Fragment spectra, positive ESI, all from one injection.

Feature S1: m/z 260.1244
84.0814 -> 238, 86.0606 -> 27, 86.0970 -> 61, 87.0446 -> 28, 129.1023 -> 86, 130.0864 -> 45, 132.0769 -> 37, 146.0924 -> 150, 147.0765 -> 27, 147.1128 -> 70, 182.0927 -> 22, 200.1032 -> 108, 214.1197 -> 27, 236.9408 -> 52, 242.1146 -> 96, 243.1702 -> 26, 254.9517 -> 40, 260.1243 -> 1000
Ion C10H18N3O5+, likely [M+H]+ of C10H17N3O5; structure open. (p = 0.83). Retention 21 s.
Peaks: 84.0814 = C5H10N+ (C5H8N2O5 lost); 86.0606 = C4H8NO+ (C6H10N2O4 lost); 86.0970 = C5H12N+ (C5H6N2O5 lost); 87.0446 = C4H7O2+ (C6H11N3O3 lost); 129.1023 = C6H13N2O+ (C4H5NO4 lost); 130.0864 = C6H12NO2+ (C4H6N2O3 lost); 132.0769 = C4H10N3O2+ (C6H8O3 lost); 146.0924 = C5H12N3O2+ (C5H6O3 lost); 147.0765 = C5H11N2O3+ (C5H7NO2 lost); 147.1128 = C6H15N2O2+ (C4H3NO3 lost); 182.0927 = C8H12N3O2+ (C2H6O3 lost); 200.1032 = C8H14N3O3+ (C2H4O2 lost); 214.1197 = C9H16N3O3+ (CH2O2 lost); 242.1146 = C10H16N3O4+ (H2O lost); 260.1243 = C10H18N3O5+ precursor

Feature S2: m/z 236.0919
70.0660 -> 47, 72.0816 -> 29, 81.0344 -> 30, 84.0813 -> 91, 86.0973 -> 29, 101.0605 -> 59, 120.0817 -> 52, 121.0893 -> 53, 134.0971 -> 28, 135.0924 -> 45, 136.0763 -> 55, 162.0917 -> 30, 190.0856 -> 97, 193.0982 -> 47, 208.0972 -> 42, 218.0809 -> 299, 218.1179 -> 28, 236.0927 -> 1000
Ion C12H14NO4+, likely [M+H]+ of C12H13NO4; structure open. (p = 0.70). Retention 28 s.
Peaks: 70.0660 = C4H8N+ (C8H6O4 lost); 72.0816 = C4H10N+ (C8H4O4 lost); 81.0344 = C5H5O+ (C7H9NO3 lost); 84.0813 = C5H10N+ (C7H4O4 lost); 101.0605 = C5H9O2+ (C7H5NO2 lost); 120.0817 = C8H10N+ (C4H4O4 lost); 121.0893 = C8H11N+•; 134.0971 = C9H12N+ (C3H2O4 lost); 136.0763 = C8H10NO+ (C4H4O3 lost); 162.0917 = C10H12NO+ (C2H2O3 lost); 190.0856 = C11H12NO2+ (CH2O2 lost); 208.0972 = C11H14NO3+ (CO lost); 218.0809 = C12H12NO3+ (H2O lost); 236.0927 = C12H14NO4+ precursor

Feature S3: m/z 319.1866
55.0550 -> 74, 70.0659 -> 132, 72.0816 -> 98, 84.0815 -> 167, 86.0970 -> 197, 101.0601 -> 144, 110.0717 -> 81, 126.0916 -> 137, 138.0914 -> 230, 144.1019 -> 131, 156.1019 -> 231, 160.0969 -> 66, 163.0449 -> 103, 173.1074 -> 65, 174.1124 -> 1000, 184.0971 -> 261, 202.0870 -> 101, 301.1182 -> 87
Tentative formulas, best first: C14H27N2O6+, score 0.66. The first would be C14H26N2O6 as [M+H]+. Under C14H27N2O6+: fragments: 202.0870 C12H12NO2+, 184.0971 C9H14NO3+, 174.1124 C8H16NO3+, 173.1074 C11H13N2+, 160.0969 C7H14NO3+, 156.1019 C8H14NO2+, 144.1019 C7H14NO2+, 138.0914 C8H12NO+, 126.0916 C7H12NO+, 101.0601 C5H9O2+, 86.0970 C5H12N+, 84.0815 C5H10N+, 72.0816 C4H10N+, 70.0659 C4H8N+, 55.0550 C4H7+. Retention 30 s.

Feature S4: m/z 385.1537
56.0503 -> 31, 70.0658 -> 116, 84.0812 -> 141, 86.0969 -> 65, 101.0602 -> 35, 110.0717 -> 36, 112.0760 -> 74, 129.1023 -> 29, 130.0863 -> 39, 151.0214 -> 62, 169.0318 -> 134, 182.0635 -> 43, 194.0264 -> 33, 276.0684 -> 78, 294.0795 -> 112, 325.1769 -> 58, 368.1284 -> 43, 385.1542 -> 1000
Mass differences fit NH3 to 368.1284. Tentative formulas, best first: C16H25N4O5S+, score 0.71. The first would be C16H24N4O5S as [M+H]+. Under C16H25N4O5S+: fragments: 368.1284 C16H22N3O5S+, 325.1769 C16H25N2O5+, 294.0795 C14H16NO4S+, 276.0684 C14H14NO3S+, 194.0264 C9H8NO2S+, 182.0635 C9H12NOS+, 169.0318 C8H9O2S+, 151.0214 C8H7OS+, 130.0863 C6H12NO2+, 129.1023 C6H13N2O+, 112.0760 C6H10NO+, 110.0717 C5H8N3+, 101.0602 C5H9O2+, 86.0969 C5H12N+, 84.0812 C5H10N+, 70.0658 C4H8N+, 56.0503 C3H6N+. Retention 32 s.

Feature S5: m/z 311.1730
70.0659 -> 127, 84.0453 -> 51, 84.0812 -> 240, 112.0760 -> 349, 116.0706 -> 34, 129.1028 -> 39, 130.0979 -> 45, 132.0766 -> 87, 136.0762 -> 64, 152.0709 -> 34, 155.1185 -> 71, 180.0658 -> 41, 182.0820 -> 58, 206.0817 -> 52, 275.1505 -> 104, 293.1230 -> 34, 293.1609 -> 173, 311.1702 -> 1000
Low-mass fragments fit 155.1185 C8H15N2O+, 152.0709 C8H10NO2+, 136.0762 C8H10NO+, 130.0979 C5H12N3O+, 129.1028 C6H13N2O+, 116.0706 C5H10NO2+, 112.0760 C6H10NO+, 84.0812 C5H10N+, 70.0659 C4H8N+. Possible markers: 136.0762 (tyrosine immonium), 84.0812 (lysine or pipecolate immonium), 70.0659 (proline immonium). Retention 34 s.

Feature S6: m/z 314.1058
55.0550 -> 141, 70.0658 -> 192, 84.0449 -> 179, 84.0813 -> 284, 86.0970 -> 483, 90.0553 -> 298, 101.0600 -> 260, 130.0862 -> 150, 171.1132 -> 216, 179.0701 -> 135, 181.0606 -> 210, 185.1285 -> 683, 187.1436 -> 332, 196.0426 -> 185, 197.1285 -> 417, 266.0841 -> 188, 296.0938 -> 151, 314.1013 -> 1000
Low-mass fragments fit 130.0862 C6H12NO2+, 101.0600 C5H9O2+, 90.0553 C3H8NO2+, 86.0970 C5H12N+, 84.0813 C5H10N+, 84.0449 C4H6NO+, 70.0658 C4H8N+. Possible markers: 86.0970 (leucine or isoleucine immonium), 84.0813 (lysine or pipecolate immonium), 84.0449 (glutamate or glutamine fragment). Retention 34 s.

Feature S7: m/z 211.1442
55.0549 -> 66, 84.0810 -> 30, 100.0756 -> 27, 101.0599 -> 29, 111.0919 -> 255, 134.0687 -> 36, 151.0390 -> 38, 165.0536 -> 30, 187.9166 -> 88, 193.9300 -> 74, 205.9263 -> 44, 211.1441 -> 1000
Best ion formula, uncertain: C11H19N2O2+. (p = 0.84). Retention 53 s.
Peaks: 55.0549 = C4H7+ (C7H12N2O2 lost); 84.0810 = C5H10N+ (C6H9NO2 lost); 100.0756 = C5H10NO+ (C6H9NO lost); 101.0599 = C5H9O2+ (C6H10N2 lost); 111.0919 = C6H11N2+ (C5H8O2 lost); 211.1441 = C11H19N2O2+ precursor

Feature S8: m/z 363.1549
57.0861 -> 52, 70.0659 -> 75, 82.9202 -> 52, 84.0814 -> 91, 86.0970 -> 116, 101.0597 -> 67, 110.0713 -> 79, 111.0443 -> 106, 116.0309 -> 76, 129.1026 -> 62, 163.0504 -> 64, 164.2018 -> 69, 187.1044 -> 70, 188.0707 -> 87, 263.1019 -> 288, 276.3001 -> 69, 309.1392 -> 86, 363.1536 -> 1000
Low-mass fragments fit 129.1026 C6H13N2O+, 111.0443 C6H7O2+, 110.0713 C5H8N3+, 101.0597 C5H9O2+, 86.0970 C5H12N+, 84.0814 C5H10N+, 70.0659 C4H8N+. Possible markers: 110.0713 (histidine immonium), 86.0970 (leucine or isoleucine immonium), 84.0814 (lysine or pipecolate immonium). Tentative formulas, best first: C18H23N2O6+, score 0.39. Retention 121 s.

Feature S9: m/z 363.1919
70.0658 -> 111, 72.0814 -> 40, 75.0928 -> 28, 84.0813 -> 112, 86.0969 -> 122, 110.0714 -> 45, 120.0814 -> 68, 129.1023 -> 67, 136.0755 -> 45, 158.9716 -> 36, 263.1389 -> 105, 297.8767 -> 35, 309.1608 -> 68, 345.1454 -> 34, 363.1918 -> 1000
Ion C19H27N2O5+, likely [M+H]+ of C19H26N2O5; structure open. A better scan would help confirm this. (p = 0.71). Retention 129 s.
Peaks: 70.0658 = C4H8N+; 72.0814 = C4H10N+; 84.0813 = C5H10N+; 86.0969 = C5H12N+; 120.0814 = C8H10N+; 129.1023 = C6H13N2O+; 136.0755 = C8H10NO+; 263.1389 = C14H19N2O3+ (C5H8O2 lost); 309.1608 = C19H21N2O2+ (3 H2O lost); 363.1918 = C19H27N2O5+ precursor

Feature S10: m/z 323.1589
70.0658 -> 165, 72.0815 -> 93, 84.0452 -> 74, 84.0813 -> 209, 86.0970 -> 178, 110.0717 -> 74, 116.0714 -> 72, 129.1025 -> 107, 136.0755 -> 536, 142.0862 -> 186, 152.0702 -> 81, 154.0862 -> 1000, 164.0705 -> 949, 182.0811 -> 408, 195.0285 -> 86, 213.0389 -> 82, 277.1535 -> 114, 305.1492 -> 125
Mass differences fit H2O to 305.1492, CH2O2 to 277.1535. Tentative formulas, best first: C16H23N2O5+, score 0.65. The first would be C16H22N2O5 as [M+H]+. Under C16H23N2O5+: fragments: 305.1492 C16H21N2O4+, 195.0285 C9H7O5+, 182.0811 C9H12NO3+, 164.0705 C9H10NO2+, 154.0862 C8H12NO2+, 152.0702 C8H10NO2+, 142.0862 C7H12NO2+, 136.0755 C8H10NO+, 129.1025 C6H13N2O+, 116.0714 C5H10NO2+, 86.0970 C5H12N+, 84.0813 C5H10N+, 84.0452 C4H6NO+, 72.0815 C4H10N+, 70.0658 C4H8N+. Retention 131 s.

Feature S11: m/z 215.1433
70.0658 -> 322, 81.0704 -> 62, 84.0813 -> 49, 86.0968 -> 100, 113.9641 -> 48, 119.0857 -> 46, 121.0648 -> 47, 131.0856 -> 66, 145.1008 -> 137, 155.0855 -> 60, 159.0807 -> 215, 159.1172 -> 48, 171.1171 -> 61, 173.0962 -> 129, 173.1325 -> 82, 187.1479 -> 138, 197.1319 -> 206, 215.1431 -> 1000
Mass differences fit CO to 187.1479, C2H2O to 173.1325, C3H6 to 173.0962, C4H8 to 159.0807. Low-mass fragments fit 173.1325 C13H17+, 171.1171 C13H15+, 159.1172 C12H15+, 155.0855 C12H11+, 145.1008 C11H13+, 131.0856 C10H11+, 121.0648 C8H9O+, 119.0857 C9H11+, 81.0704 C6H9+. Retention 135 s.

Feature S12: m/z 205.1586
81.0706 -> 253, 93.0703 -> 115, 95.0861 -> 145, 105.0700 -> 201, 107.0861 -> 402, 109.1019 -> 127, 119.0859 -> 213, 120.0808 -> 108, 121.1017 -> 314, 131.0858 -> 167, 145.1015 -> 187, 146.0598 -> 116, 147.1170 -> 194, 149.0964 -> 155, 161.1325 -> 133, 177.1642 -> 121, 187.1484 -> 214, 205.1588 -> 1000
Mass differences fit H2O to 187.1484, CO to 177.1642, C4H8 to 149.0964. Low-mass fragments fit 161.1325 C12H17+, 149.0964 C10H13O+, 147.1170 C11H15+, 145.1015 C11H13+, 131.0858 C10H11+, 121.1017 C9H13+, 119.0859 C9H11+, 109.1019 C8H13+, 107.0861 C8H11+, 105.0700 C8H9+, 95.0861 C7H11+, 93.0703 C7H9+, 81.0706 C6H9+. Retention 136 s.

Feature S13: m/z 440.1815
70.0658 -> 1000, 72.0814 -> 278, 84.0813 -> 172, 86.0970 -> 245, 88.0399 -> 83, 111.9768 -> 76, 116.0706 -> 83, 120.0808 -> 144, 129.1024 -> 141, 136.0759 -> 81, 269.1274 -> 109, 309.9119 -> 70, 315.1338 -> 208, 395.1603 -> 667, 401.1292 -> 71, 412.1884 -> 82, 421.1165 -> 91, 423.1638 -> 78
Best ion formula, uncertain: C23H26N3O6+. (p = 0.66). Retention 137 s.
Peaks: 70.0658 = C4H8N+; 72.0814 = C4H10N+; 84.0813 = C5H10N+; 86.0970 = C5H12N+; 88.0399 = C3H6NO2+; 116.0706 = C5H10NO2+; 120.0808 = C8H10N+; 129.1024 = C6H13N2O+; 136.0759 = C8H10NO+; 315.1338 = C17H19N2O4+ (C6H7NO2 lost); 395.1603 = C22H23N2O5+ (CH3NO lost); 412.1884 = C22H26N3O5+ (CO lost)
Ranked candidates for C23H25N3O6 [M+H]+: NC1Cc2ccc(O)c(c2)Oc2ccc(cc2)CC(C(=O)O)NC(=O)C2CCCN2C1=O (in silico) (9%); NC1Cc2ccc(O)c(c2)Oc2cccc(c2)CC(C(=O)O)NC(=O)C2CCCN2C1=O (in silico) (5%); other (86%)

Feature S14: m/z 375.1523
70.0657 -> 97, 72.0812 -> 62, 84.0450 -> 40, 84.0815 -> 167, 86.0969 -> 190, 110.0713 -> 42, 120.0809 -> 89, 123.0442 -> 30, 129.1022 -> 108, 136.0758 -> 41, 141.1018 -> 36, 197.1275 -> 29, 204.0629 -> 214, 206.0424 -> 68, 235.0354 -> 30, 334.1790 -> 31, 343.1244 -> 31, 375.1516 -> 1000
Best ion formula, uncertain: C17H24N2NaO6+. Another ion of the same compound would help confirm this. (p = 0.76). Retention 139 s.
Peaks: 70.0657 = C4H8N+; 72.0812 = C4H10N+; 84.0450 = C4H6NO+; 84.0815 = C5H10N+; 86.0969 = C5H12N+; 120.0809 = C8H10N+; 123.0442 = C7H7O2+; 129.1022 = C6H13N2O+; 136.0758 = C8H10NO+; 141.1018 = C7H13N2O+; 204.0629 = C9H11NNaO3+ (C8H13NO3 lost); 206.0424 = C8H9NNaO4+ (C9H15NO2 lost); 235.0354 = C10H7N2O5+ (C7H17NaO lost); 375.1516 = C17H24N2NaO6+ precursor

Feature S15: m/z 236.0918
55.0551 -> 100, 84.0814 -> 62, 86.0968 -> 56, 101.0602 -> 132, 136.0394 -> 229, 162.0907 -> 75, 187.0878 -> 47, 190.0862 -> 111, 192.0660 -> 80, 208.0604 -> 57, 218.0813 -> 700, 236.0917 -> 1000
Ion C12H14NO4+, likely [M+H]+ of C12H13NO4; structure open. A better scan would help confirm this. (p = 0.81). Retention 149 s.
Peaks: 55.0551 = C4H7+ (C8H7NO4 lost); 84.0814 = C5H10N+ (C7H4O4 lost); 101.0602 = C5H9O2+ (C7H5NO2 lost); 136.0394 = C7H6NO2+ (C5H8O2 lost); 162.0907 = C10H12NO+ (C2H2O3 lost); 190.0862 = C11H12NO2+ (CH2O2 lost); 192.0660 = C10H10NO3+ (C2H4O lost); 208.0604 = C10H10NO4+ (C2H4 lost); 218.0813 = C12H12NO3+ (H2O lost); 236.0917 = C12H14NO4+ precursor

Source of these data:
Organism: Homo sapiens
Mass spectrometer: Q Exactive
Study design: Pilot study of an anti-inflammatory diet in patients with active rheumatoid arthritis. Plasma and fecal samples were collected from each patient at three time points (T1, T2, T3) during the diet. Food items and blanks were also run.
Sample: treatment: anti-inflammatory diet; material: feces; time: visit T1; clinical group: rheumatoid arthritis; method: C18 reverse phase, ESI positive, Q Exactive; extract: methanol-water (1:1)
Study: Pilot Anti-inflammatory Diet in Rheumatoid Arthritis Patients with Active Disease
